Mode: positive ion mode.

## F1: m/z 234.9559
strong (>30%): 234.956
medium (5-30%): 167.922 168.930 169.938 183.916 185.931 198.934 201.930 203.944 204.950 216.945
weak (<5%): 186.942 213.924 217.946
Likely inorganic or metal-containing ion. (p = 0.80). RT 3 s.

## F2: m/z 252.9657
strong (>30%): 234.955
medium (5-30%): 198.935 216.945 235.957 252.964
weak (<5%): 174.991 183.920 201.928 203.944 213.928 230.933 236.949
Likely inorganic or metal-containing ion. (p = 0.80). RT 3 s.

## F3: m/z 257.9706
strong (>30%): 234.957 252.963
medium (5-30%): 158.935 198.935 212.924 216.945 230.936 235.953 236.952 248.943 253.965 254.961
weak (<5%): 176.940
Likely inorganic or metal-containing ion. (p = 0.80). RT 5 s.

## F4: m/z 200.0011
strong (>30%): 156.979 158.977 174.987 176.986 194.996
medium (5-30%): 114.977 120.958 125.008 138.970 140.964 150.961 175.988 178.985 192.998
Likely inorganic or metal-containing ion. (p = 0.80). RT 6 s.

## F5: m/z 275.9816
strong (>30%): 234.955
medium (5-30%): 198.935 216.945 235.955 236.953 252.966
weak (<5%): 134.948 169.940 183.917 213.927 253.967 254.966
Likely inorganic or metal-containing ion. (p = 0.80). RT 7 s.

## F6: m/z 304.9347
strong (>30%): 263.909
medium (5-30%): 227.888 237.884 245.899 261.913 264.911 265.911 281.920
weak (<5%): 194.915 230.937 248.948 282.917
Likely inorganic or metal-containing ion. (p = 0.80). RT 8 s.

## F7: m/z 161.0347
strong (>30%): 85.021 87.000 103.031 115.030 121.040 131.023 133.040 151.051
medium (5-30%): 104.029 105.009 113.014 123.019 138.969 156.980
Mass differences fit CO to 133.040, CH2O to 131.023, CH2O2 to 115.030. Candidate ion formulas, none certain: C8H5N2O2+ (score 0.89, explains 49%). If right, neutral C8H4N2O2, [M+H]+. If C8H5N2O2+: assigned ions: 133.040 C7H5N2O+, 123.019 C5H3N2O2+. RT 19 s.

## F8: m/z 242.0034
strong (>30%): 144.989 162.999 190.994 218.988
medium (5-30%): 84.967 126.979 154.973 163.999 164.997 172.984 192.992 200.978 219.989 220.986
Likely inorganic or metal-containing ion. (p = 0.80). RT 20 s.

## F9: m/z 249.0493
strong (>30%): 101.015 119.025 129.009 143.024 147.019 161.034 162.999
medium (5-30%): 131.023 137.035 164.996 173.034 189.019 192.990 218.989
Likely calcium adduct ion: CaC11H14N2Cl+. (p = 0.58). RT 21 s.

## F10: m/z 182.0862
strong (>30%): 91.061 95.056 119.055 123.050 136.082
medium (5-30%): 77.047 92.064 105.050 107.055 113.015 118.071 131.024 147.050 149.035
Mass differences fit CH2O2 to 136.082, C2H5NO2 to 107.055. RT 24 s.

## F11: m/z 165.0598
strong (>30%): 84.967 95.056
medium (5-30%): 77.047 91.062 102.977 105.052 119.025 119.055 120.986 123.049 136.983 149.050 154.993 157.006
Likely inorganic or metal-containing ion. This scan alone may not settle the call. (p = 0.64). RT 26 s.

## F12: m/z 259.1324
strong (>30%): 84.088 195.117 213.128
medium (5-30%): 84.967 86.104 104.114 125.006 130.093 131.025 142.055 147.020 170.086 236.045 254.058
Mass differences fit CH2O2 to 213.128, CH2O2 + H2O to 195.117. RT 31 s.

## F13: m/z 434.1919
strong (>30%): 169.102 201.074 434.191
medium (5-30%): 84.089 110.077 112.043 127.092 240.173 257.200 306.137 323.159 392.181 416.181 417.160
C17H32N5O4S2+; most likely C17H31N5O4S2 as [M+H]+. No structure assigned. This scan alone may not settle the call. (p = 0.78). RT 37 s.
Peak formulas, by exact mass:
434.191: C17H32N5O4S2+ precursor
416.181: C17H30N5O3S2+ (H2O lost)
392.181: C15H30N5O3S2+ (C2H2O lost)
323.159: C12H27N4O2S2+
240.173: C12H22N3O2+
201.074: C13H13S+
169.102: C13H13+

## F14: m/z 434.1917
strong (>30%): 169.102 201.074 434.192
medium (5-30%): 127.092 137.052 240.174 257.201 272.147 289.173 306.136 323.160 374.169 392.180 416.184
C17H32N5O4S2+; most likely C17H31N5O4S2 as [M+H]+. No structure assigned. This scan alone may not settle the call. (p = 0.79). RT 42 s.
Peak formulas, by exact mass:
434.192: C17H32N5O4S2+ precursor
416.184: C17H30N5O3S2+ (H2O lost)
392.180: C15H30N5O3S2+ (C2H2O lost)
374.169: C15H28N5O2S2+ (C2H4O2 lost)
323.160: C12H27N4O2S2+
289.173: C12H25N4O2S+
201.074: C13H13S+
169.102: C13H13+

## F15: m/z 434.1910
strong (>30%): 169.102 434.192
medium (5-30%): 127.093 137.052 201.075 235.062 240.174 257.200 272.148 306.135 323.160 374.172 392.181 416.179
C17H32N5O4S2+; most likely C17H31N5O4S2 as [M+H]+. No structure assigned. This scan alone may not settle the call. (p = 0.81). RT 44 s.
Peak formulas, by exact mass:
434.192: C17H32N5O4S2+ precursor
416.179: C17H30N5O3S2+ (H2O lost)
392.181: C15H30N5O3S2+ (C2H2O lost)
374.172: C15H28N5O2S2+ (C2H4O2 lost)
323.160: C12H27N4O2S2+
306.135: C12H24N3O2S2+
201.075: C13H13S+
169.102: C13H13+

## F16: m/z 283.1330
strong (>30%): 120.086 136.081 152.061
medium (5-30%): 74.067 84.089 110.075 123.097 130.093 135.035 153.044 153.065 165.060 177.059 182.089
Tentative composition C13H19N2O5+. RT 46 s.

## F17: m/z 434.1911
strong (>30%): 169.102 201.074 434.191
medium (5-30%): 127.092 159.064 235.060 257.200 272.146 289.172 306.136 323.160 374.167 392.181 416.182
C17H32N5O4S2+; most likely C17H31N5O4S2 as [M+H]+. No structure assigned. This scan alone may not settle the call. (p = 0.81). RT 50 s.
Peak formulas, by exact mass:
434.191: C17H32N5O4S2+ precursor
416.182: C17H30N5O3S2+ (H2O lost)
392.181: C15H30N5O3S2+ (C2H2O lost)
374.167: C15H28N5O2S2+ (C2H4O2 lost)
323.160: C12H27N4O2S2+
289.172: C12H25N4O2S+
201.074: C13H13S+
169.102: C13H13+

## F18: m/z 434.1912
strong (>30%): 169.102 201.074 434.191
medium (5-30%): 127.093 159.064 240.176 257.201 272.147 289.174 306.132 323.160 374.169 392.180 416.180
C17H32N5O4S2+; most likely C17H31N5O4S2 as [M+H]+. No structure assigned. This scan alone may not settle the call. (p = 0.81). RT 52 s.
Peak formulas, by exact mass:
434.191: C17H32N5O4S2+ precursor
416.180: C17H30N5O3S2+ (H2O lost)
392.180: C15H30N5O3S2+ (C2H2O lost)
374.169: C15H28N5O2S2+ (C2H4O2 lost)
323.160: C12H27N4O2S2+
306.132: C12H24N3O2S2+
289.174: C12H25N4O2S+
201.074: C13H13S+
169.102: C13H13+

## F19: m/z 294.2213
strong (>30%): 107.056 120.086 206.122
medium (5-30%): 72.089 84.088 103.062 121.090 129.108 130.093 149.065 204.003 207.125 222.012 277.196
Tentative composition C16H28N3O2+. This scan alone may not settle the call. Much of the strong signal is not assigned to this ion. RT 64 s.

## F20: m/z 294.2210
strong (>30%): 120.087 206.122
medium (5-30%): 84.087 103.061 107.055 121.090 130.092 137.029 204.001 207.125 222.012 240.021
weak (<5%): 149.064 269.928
Tentative composition C16H28N3O2+. This scan alone may not settle the call. Much of the strong signal is not assigned to this ion. RT 66 s.

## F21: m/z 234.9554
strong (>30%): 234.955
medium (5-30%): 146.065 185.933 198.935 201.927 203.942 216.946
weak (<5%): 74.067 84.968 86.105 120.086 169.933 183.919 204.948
Likely inorganic or metal-containing ion. (p = 0.80). RT 76 s.

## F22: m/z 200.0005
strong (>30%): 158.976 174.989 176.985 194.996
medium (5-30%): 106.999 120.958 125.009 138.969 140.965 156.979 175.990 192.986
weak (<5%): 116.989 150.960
Likely inorganic or metal-containing ion. (p = 0.80). RT 77 s.

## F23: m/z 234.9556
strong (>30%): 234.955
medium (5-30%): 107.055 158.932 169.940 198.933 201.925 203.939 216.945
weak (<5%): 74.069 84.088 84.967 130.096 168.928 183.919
Likely inorganic or metal-containing ion. (p = 0.80). RT 78 s.

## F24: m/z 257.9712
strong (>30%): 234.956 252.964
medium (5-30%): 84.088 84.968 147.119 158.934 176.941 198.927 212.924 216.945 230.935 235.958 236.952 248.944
Likely inorganic or metal-containing ion. (p = 0.80). RT 81 s.

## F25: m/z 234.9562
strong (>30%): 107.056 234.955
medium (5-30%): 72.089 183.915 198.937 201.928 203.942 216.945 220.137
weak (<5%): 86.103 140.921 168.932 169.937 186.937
Likely inorganic or metal-containing ion. (p = 0.80). RT 81 s.

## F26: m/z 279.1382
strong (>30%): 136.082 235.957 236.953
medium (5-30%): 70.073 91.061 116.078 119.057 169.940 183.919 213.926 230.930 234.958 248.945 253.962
Tentative composition C14H19N2O4+. This scan alone may not settle the call. Much of the strong signal is not assigned to this ion. RT 90 s.

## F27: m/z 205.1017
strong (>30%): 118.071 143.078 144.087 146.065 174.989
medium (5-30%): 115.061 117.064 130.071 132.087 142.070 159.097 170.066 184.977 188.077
Mass differences fit NH3 to 188.077, CH2O2 to 159.097. RT 92 s.

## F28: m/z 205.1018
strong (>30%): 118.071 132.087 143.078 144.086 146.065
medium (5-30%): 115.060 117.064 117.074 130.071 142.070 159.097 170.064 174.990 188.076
Mass differences fit NH3 to 188.076, H2O + NH3 to 170.064, CH2O2 to 159.097, C2H5NO2 to 130.071. RT 93 s.

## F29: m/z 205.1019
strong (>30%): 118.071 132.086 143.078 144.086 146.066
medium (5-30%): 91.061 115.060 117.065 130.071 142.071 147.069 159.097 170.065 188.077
Mass differences fit NH3 to 188.077, H2O + NH3 to 170.065, CH2O2 to 159.097. RT 95 s.

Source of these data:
Organism: Mus musculus
Mass spectrometer: impact
Preparation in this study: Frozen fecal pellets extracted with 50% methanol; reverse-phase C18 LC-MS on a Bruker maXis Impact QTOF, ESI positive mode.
This injection: extract: 50% methanol; treatment: Trypanosoma cruzi infection (CL+Luc); infection phase: post; latitude and longitude as deposited: 32.84 N, 117.26 W; health: Chagas disease (infected); material: feces; time: day 7 post-infection; method: LC-MS C18 positive ESI, maXis Impact
Tags: Chagas, fecal, Trypanosoma cruzi
Repository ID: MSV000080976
